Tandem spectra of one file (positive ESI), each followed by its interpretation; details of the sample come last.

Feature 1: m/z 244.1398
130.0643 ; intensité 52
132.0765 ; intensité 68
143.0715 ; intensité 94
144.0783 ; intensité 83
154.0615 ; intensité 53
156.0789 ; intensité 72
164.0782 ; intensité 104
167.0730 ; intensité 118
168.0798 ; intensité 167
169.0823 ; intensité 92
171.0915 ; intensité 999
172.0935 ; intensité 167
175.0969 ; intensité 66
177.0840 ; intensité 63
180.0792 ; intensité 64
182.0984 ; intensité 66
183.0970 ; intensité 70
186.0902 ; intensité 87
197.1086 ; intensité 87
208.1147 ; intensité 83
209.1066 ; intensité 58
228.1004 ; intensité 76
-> No confident formula. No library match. It comes off at 1.5 min.

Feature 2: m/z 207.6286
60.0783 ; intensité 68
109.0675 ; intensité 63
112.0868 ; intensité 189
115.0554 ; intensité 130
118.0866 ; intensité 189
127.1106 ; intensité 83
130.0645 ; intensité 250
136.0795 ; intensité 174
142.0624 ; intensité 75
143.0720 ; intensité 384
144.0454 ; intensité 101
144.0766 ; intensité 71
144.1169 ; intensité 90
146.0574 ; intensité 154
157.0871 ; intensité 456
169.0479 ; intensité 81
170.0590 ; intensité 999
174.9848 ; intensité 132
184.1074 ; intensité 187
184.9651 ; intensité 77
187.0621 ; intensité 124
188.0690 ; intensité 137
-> No confident formula. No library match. It comes off at 1.8 min.

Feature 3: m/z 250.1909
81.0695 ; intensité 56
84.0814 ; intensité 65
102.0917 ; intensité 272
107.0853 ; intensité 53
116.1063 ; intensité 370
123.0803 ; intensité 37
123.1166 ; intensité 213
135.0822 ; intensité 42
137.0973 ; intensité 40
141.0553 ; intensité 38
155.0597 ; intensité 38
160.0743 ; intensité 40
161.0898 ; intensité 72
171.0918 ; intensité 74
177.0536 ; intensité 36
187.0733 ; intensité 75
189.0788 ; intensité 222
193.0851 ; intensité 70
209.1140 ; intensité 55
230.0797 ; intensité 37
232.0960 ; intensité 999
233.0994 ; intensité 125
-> Low-mass fragments fit 123.1166 C9H15+, 107.0853 C8H11+, 102.0917 C5H12NO+, 84.0814 C5H10N+, 81.0695 C6H9+. No confident formula. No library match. It comes off at 2.4 min.

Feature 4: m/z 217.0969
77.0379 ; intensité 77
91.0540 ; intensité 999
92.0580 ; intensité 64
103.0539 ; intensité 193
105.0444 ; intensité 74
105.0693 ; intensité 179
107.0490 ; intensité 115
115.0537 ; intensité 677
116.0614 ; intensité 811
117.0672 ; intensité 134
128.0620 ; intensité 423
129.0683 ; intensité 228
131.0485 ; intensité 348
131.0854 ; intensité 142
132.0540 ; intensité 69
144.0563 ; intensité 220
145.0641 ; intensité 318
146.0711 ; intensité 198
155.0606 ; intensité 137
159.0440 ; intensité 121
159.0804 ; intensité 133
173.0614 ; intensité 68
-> C12H13N2O2+; most likely C12H12N2O2 as [M+H]+. No structure assigned. Confidence 0.85. It comes off at 2.4 min.
Assigned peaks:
  77.0379 C6H5+
  91.0540 C7H7+
  103.0539 C8H7+
  105.0444 C6H5N2+
  105.0693 C8H9+
  107.0490 C7H7O+
  115.0537 C9H7+
  116.0614 C9H8+•
  128.0620 C10H8+•
  131.0485 C9H7O+
  131.0854 C10H11+
  144.0563 C10H8O+•
  145.0641 C10H9O+
  155.0606 C10H7N2+
  159.0440 C10H7O2+
  159.0804 C11H11O+

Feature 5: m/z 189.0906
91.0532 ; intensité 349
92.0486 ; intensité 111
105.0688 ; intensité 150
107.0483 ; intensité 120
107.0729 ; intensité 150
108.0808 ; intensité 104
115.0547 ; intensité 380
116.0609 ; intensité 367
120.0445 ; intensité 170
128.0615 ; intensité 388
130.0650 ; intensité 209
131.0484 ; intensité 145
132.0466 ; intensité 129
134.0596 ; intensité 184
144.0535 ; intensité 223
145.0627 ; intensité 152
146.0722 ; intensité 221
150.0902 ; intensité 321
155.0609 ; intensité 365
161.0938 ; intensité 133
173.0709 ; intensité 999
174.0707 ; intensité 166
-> Tentative composition C12H13O2+. Some main peaks are unassigned, so the spectrum may be mixed. It comes off at 2.4 min.

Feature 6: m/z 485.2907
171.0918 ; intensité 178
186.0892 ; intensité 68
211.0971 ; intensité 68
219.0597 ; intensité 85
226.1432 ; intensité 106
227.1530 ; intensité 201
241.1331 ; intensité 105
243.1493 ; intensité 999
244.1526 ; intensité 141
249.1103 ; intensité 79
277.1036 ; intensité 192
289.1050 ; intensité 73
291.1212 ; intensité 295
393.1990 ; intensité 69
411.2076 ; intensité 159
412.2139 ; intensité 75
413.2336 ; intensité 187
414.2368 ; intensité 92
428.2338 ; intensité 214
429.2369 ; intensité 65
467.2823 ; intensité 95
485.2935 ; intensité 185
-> Tentative composition C30H37N4O2+. Confidence 0.81. It comes off at 2.7 min.
Assigned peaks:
  171.0918 C11H11N2+
  211.0971 C12H11N4+
  227.1530 C15H19N2+
  241.1331 C15H17N2O+
  243.1493 C15H19N2O+
  411.2076 C27H27N2O2+
  413.2336 C26H29N4O+
  428.2338 C27H30N3O2+
  485.2935 C30H37N4O2+ precursor

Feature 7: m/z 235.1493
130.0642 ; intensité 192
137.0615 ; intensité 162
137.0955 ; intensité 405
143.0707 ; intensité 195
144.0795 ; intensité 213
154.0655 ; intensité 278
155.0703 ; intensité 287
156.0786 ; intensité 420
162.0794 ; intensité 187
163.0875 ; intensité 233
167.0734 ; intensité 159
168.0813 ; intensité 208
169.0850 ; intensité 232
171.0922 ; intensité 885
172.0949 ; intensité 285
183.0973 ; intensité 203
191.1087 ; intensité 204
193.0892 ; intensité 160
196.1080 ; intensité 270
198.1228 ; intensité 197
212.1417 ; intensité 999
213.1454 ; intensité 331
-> No confident formula. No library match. It comes off at 2.7 min.

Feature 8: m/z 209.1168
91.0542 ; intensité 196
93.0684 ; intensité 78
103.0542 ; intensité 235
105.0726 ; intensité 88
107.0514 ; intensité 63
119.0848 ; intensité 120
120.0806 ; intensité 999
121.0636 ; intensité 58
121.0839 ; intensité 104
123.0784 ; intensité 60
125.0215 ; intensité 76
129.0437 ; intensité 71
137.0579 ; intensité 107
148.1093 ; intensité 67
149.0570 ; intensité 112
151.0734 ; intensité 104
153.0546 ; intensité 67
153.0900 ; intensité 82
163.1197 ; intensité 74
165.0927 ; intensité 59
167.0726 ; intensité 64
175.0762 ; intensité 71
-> Low-mass fragments fit 153.0546 C8H9O3+, 119.0848 C9H11+, 103.0542 C8H7+, 91.0542 C7H7+. Commonly read as 91.0542 (benzyl or tropylium), though other structures fit. No confident formula. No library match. It comes off at 2.8 min.

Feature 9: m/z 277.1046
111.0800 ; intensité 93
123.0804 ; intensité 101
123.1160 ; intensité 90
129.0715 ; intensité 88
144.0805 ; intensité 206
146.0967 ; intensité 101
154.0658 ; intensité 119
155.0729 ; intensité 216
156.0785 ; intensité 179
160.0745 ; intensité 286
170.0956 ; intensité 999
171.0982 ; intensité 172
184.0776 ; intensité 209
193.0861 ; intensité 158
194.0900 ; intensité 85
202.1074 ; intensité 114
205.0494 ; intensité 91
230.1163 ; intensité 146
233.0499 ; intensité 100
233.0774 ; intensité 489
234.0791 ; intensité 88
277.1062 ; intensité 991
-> Low-mass fragments fit 170.0956 C12H12N+, 146.0967 C10H12N+, 144.0805 C10H10N+, 123.1160 C9H15+, 123.0804 C8H11O+. No confident formula. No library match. It comes off at 2.8 min.

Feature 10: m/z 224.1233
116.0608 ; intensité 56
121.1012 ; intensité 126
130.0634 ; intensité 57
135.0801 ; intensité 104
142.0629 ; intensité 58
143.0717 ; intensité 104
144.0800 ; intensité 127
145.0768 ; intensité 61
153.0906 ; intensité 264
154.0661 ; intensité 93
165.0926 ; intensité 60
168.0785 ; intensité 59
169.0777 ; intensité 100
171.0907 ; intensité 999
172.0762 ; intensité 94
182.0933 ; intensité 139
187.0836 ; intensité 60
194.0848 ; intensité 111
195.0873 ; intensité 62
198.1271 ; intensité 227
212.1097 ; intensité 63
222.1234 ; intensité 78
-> Low-mass fragments fit 121.1012 C9H13+. No confident formula. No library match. It comes off at 2.8 min.

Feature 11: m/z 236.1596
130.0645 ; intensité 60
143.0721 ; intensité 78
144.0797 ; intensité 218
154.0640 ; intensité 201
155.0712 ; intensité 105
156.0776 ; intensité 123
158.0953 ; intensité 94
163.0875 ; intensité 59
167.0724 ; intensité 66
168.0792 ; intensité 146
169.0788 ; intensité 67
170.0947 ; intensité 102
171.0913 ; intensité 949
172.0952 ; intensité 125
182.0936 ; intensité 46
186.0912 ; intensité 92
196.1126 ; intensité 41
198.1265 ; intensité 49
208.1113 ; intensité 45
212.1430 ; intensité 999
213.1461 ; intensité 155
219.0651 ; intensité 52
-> No confident formula. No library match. It comes off at 2.8 min.

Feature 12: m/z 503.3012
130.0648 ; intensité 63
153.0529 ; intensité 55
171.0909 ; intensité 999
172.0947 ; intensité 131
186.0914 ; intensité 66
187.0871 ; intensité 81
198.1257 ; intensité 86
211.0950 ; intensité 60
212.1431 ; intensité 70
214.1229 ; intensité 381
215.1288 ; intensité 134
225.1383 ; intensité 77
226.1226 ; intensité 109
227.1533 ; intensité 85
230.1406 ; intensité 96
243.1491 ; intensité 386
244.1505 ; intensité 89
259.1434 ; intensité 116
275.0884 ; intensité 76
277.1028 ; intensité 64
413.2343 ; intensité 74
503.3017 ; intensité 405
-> Low-mass fragments fit 171.0909 C11H11N2+, 130.0648 C9H8N+. No confident formula. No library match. It comes off at 2.8 min.

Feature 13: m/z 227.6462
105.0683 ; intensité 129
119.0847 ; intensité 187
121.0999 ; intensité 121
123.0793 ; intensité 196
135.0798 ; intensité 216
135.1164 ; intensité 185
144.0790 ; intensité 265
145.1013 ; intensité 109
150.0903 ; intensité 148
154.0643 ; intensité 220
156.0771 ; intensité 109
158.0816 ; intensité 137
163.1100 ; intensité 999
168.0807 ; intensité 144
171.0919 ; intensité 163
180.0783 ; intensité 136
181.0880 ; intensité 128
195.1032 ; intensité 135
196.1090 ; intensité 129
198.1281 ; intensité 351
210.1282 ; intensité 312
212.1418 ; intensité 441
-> No confident formula. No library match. It comes off at 2.8 min.

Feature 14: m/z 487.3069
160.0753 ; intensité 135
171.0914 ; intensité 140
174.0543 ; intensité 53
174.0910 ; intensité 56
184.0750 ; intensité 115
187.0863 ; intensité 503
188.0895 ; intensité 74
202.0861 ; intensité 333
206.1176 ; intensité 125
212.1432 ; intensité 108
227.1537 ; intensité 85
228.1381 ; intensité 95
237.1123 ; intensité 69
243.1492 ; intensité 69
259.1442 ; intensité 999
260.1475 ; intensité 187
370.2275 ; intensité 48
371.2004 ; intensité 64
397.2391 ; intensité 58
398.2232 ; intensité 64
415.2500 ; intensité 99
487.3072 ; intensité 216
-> Tentative composition C30H39N4O2+. Another ion of the same compound would help confirm this. Confidence 0.71. It comes off at 2.9 min.
Assigned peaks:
  160.0753 C10H10NO+
  171.0914 C11H11N2+
  174.0543 C10H8NO2+
  174.0910 C11H12NO+
  184.0750 C12H10NO+
  187.0863 C11H11N2O+
  202.0861 C12H12NO2+
  206.1176 C12H16NO2+
  212.1432 C15H18N+
  227.1537 C15H19N2+
  228.1381 C15H18NO+
  237.1123 C14H13N4+
  243.1492 C15H19N2O+
  259.1442 C15H19N2O2+
  370.2275 C25H28N3+
  371.2004 C26H27O2+
  487.3072 C30H39N4O2+ precursor

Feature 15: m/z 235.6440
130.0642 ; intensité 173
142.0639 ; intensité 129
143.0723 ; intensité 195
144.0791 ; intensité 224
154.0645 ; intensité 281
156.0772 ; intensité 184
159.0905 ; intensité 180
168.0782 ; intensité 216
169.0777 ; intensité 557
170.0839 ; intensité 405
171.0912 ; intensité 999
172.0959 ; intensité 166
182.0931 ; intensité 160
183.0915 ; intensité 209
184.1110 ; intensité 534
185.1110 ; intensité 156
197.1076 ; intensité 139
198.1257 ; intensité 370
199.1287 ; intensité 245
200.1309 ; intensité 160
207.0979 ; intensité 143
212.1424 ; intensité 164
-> No confident formula. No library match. It comes off at 2.9 min.

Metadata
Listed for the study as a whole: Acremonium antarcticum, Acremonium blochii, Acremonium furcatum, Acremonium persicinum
Instrument: impact HD
Preparation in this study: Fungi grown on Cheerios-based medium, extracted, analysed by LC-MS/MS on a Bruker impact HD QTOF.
Method: LC-MS/MS, Bruker impact HD
Medium: Cheerios-based medium
Project: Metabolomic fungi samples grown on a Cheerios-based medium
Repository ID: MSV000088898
